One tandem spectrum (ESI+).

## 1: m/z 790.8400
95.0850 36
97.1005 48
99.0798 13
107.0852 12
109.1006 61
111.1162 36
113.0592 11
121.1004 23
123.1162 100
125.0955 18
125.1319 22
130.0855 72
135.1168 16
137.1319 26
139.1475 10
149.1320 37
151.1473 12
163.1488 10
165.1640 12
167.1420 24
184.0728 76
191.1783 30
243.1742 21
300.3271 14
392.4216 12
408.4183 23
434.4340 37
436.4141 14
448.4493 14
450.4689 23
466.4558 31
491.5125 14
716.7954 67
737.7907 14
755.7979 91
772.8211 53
Small ions: 165.1640 C12H21+, 151.1473 C11H19+, 149.1320 C11H17+, 139.1475 C10H19+, 137.1319 C10H17+, 135.1168 C10H15+, 125.1319 C9H17+, 123.1162 C9H15+, 121.1004 C9H13+, 111.1162 C8H15+, 109.1006 C8H13+, 107.0852 C8H11+, 97.1005 C7H13+, 95.0850 C7H11+. No formula scored well. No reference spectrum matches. RT 4332 s.

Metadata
Organism or sample type: Homo sapiens
Instrument: LTQ Orbitrap Velos
Sample metadata: time: 48 h; treatment: icMERS-CoV infection; method: lipidomics, positive mode, HSS T3 column, LTQ Orbitrap Velos; extract: MPLEx chloroform phase (lipids); material: primary human microvascular endothelial cells
Data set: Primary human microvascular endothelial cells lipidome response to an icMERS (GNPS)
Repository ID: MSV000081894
